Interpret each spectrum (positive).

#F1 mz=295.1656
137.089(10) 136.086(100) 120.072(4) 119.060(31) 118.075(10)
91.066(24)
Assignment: Best ion formula, uncertain: C16H19N6+. tR 2.3 min.
Possible structures for C16H18N6 [M+H]+ (probability): CC(=Nc1ccc(N)c(C=N)c1)N=C(N)c1cccc(N)c1: 14%; something else: 86%
Assigned peaks: 119.060 = C7H7N2+; 136.086 = C7H10N3+

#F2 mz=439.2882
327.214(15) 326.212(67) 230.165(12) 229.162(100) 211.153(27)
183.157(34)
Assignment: C22H39N4O5+; most likely C22H38N4O5 as [M+H]+. No structure assigned. This scan alone may not settle the call. tR 3.2 min.
Assigned peaks: 229.162 = C16H21O+

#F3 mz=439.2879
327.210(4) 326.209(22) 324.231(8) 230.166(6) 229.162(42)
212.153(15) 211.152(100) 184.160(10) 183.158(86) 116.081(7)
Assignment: Best ion formula, uncertain: C22H39N4O5+. This scan alone may not settle the call. Much of the strong signal is not assigned to this ion. tR 3.3 min.

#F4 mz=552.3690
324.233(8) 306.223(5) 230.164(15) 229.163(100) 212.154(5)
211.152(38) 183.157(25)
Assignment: C28H50N5O6+; most likely C28H49N5O6 as [M+H]+. No structure assigned. Much of the strong signal is not assigned to this ion. tR 4.0 min.

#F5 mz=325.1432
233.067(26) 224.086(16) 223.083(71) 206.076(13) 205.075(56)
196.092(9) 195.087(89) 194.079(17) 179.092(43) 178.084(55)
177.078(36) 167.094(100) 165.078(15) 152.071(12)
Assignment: Best ion formula, uncertain: C20H21O4+. This scan alone may not settle the call. Much of the strong signal is not assigned to this ion. tR 7.1 min.

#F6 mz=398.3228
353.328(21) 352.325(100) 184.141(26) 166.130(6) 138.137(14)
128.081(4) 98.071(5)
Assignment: Best ion formula, uncertain: C23H44NO4+. tR 7.3 min.
Assigned peaks: 352.325 = C22H42NO2+ loss of CH2O2

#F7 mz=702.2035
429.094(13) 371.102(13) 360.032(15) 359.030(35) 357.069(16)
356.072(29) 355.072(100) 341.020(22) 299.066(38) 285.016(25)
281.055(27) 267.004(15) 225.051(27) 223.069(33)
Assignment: Reads as siloxane background ion. tR 10.8 min.

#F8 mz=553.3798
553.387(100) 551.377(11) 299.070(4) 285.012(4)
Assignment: Reads as siloxane background ion. This scan alone may not settle the call. tR 11.0 min.

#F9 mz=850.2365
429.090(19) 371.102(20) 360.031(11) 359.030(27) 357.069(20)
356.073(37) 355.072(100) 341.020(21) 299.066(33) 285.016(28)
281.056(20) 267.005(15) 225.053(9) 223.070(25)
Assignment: Reads as siloxane background ion. tR 11.6 min.

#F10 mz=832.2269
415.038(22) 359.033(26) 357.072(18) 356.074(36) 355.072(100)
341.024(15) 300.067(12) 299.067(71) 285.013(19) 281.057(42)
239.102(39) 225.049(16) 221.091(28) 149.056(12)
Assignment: Reads as siloxane background ion. tR 11.7 min.

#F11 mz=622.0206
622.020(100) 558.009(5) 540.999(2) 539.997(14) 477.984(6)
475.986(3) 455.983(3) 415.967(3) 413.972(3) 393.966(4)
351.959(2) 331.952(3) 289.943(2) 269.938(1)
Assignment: Reads as inorganic or metal-containing ion. This scan alone may not settle the call. tR 14.0 min.

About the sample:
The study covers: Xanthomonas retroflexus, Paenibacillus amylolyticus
MS platform: microTOF LC
Medium: 50% tryptic soy agar
Extract: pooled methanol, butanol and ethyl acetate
Time: 48 h
Title: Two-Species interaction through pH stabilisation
